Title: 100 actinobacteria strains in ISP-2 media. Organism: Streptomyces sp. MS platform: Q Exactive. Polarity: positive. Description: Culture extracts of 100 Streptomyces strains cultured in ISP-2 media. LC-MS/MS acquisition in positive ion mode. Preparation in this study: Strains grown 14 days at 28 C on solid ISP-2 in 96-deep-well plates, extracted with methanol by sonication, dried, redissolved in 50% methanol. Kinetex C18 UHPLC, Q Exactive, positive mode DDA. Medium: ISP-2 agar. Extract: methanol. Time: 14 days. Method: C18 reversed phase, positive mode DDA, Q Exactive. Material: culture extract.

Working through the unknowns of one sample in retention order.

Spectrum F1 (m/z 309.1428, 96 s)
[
309.1427	100% C13H22N2NaO5+ precursor
291.1322	1% C13H20N2NaO4+ (H2O lost)
268.9658	1%
207.1107	10% C9H16N2NaO2+
151.0845	12% C6H12N2NaO+
123.0806	1% C8H11O+
]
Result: C13H22N2NaO5+; most likely C13H22N2O5 as [M+Na]+. No structure assigned. This ion alone may not settle the call.

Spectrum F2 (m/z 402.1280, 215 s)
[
402.1283	100% C17H21N3NaO7+ precursor
374.1332	3% C16H21N3NaO6+ (CO lost)
373.1212	2%
372.1176	14% C16H19N3NaO6+ (CH2O lost)
282.1070	3%
231.0473	3%
230.0428	52% C10H9NNaO4+
167.0794	31% C6H12N2NaO2+
129.1025	2% C6H13N2O+
121.0738	3% C5H10N2Na+
]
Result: C17H21N3NaO7+; most likely C17H21N3O7 as [M+Na]+. No structure assigned. This ion alone may not settle the call.

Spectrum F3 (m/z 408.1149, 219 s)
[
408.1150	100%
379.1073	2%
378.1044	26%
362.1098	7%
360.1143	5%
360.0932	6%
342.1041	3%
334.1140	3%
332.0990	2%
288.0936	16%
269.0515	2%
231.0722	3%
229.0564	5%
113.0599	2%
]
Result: Ranked ion formulas (unconfirmed): C15H22NO12+, score 0.54. Assuming C15H22NO12+: main product ions: 378.1044 C14H20NO11+, 362.1098 C14H20NO10+, 360.0932 C14H18NO10+, 342.1041 C11H20NO11+, 334.1140 C13H20NO9+, 332.0990 C13H18NO9+, 288.0936 C8H18NO10+, 269.0515 C8H13O10+, 231.0722 C6H15O9+, 229.0564 C6H13O9+, 113.0599 C6H9O2+. Losses from the precursor: CH2O to 378.1044, CH2O2 to 362.1098, C2H2O3 to 334.1140.

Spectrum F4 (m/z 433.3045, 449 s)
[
433.3045	100% C23H42N2NaO4+ precursor
223.1056	3% C9H16N2NaO3+
120.0890	5%
119.0857	61% C9H11+
]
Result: C23H42N2NaO4+; most likely C23H42N2O4 as [M+Na]+. No structure assigned. This ion alone may not settle the call.

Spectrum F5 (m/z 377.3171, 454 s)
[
377.3170	32% C23H41N2O2+ precursor
359.3065	9% C23H39N2O+ (H2O lost)
337.1263	5%
155.0819	7% C7H11N2O2+
129.1024	100% C6H13N2O+
123.0807	8% C8H11O+
115.0755	6% C6H11O2+
113.0598	8% C6H9O2+
111.0807	6% C7H11O+
109.1015	8% C8H13+
109.0650	4% C7H9O+
101.0599	7% C5H9O2+
]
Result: Tentative composition C23H41N2O2+. This ion alone may not settle the call.

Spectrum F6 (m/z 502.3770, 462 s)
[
485.3486	8% C27H49O7+ (NH3 lost)
360.2103	6%
359.2071	47% C18H31O7+
291.2322	63%
271.1543	10% C14H23O5+
247.2061	29% C17H27O+
209.1176	28% C12H17O3+
177.1124	25%
165.0914	66% C10H13O2+
147.0808	10% C10H11O+
133.0861	100%
123.0806	13% C8H11O+
121.0650	42% C8H9O+
113.0598	7% C6H9O2+
]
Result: [M+NH4]+ of C27H48O7; a weak lead is CCCCCCCCCc1ccc(OCCOCCOCCOCCOCCOCCO)cc1 or something close to it. Likely class: Benzene and substituted derivatives.
Ranked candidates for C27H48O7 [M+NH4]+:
  CCCCCCCCCc1ccc(OCCOCCOCCOCCOCCOCCO)cc1, p=0.37
  CCCCCCC(C)(C)c1ccc(OCCOCCOCCOCCOCCOCCO)cc1, p=0.29
  CCC(C)CCC(CC)c1ccc(OCCOCCOCCOCCOCCOCCO)cc1, p=0.04
  other, p=0.30

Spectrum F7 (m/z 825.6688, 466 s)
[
435.3200	4%
413.3380	20% C23H45N2O4+
396.3311	6%
395.3275	40% C23H43N2O3+
201.1235	5% C9H17N2O3+
171.0767	14% C7H11N2O3+
145.0974	100% C6H13N2O2+
100.0759	17% C5H10NO+
]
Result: Tentative composition C46H89N4O8+. This ion alone may not settle the call.

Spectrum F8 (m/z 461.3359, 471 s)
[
461.3359	100% C25H46N2NaO4+ precursor
421.3319	3%
420.3285	38%
419.3252	60% C23H44N2NaO3+ (C2H2O lost)
223.1057	3% C9H16N2NaO3+
]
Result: C25H46N2NaO4+; most likely C25H46N2O4 as [M+Na]+. No structure assigned. Likely class: Carboxylic acids and derivatives. This ion alone may not settle the call.
